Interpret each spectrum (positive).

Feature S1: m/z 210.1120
* 154.0495 100 <C7H8NO3+ loss of C4H8>
* 112.0390 16 <C5H6NO2+ loss of C6H10O>
* 168.0650 12 <C8H10NO3+ loss of C3H6>
* 210.1120 7 <precursor>
* 150.0546 4 <C8H8NO2+ loss of C3H8O>
* 170.0961 4
Assignment: Ion C11H16NO3+, likely [M+H]+ of C11H15NO3; structure open. (p = 0.88). RT 8.5 min.

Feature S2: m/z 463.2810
* 463.2807 100 <precursor>
* 355.2233 18 <C21H32NaO3+>
* 159.0776 4 <C9H12NaO+>
* 415.3172 3
* 356.2270 3
* 396.2486 1
* 95.0857 1 <C7H11+>
* 131.0464 1 <C7H8NaO+>
* 81.0697 1 <C6H9+>
Assignment: Ion C28H40NaO4+, likely [M+Na]+ of C28H40O4; structure open. This scan alone may not settle the call. (p = 0.83). RT 8.5 min.
Structure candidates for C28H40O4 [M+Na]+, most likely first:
  Jiangxienone, CC(C)C(C)C=CC(C)C1CCC2C(=CC(=O)OC3(C)CCC=CC3=O)C(=O)CCC21C (25%)
  CCCCCC=CCC1OC1C=CC(CC=CCCCC(=O)OC)OCc1ccccc1 (5%)
  C=CC1(C)CC(O)C2(C)C(C)CCC3(CCC(=O)C32)C(C)C1OCOCc1ccccc1 (3%)
  other (67%)

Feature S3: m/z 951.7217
* 951.7217 100 <precursor>
* 671.4835 32 <C39H68NaO7+>
* 353.2289 28 <C18H34NaO5+>
* 81.0697 8 <C6H9+>
* 672.4870 7
* 95.0854 6 <C7H11+>
* 67.0542 6 <C5H7+>
* 109.1010 4 <C8H13+>
* 93.0697 3 <C7H9+>
* 354.2322 3
* 107.0855 3 <C8H11+>
* 335.2175 2 <C18H32NaO4+>
* 79.0541 2 <C6H7+>
* 69.0698 2 <C5H9+>
* 83.0853 2 <C6H11+>
* 121.1007 2 <C9H13+>
* 669.4659 2
* 123.1168 2 <C9H15+>
* 599.5027 2 <C39H67O4+>
* 97.1012 2 <C7H13+>
* 135.1163 2 <C10H15+>
* 71.0854 1 <C5H11+>
Assignment: Tentative composition C57H100NaO9+. RT 8.5 min.

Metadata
Mass spectrometer: Q Exactive
Extract: ethyl acetate
Method: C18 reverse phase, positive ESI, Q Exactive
Time: 3 weeks
Run type: medium control
Material: fungal culture extract
Title: Chemical and Genetic Fungal Diversity
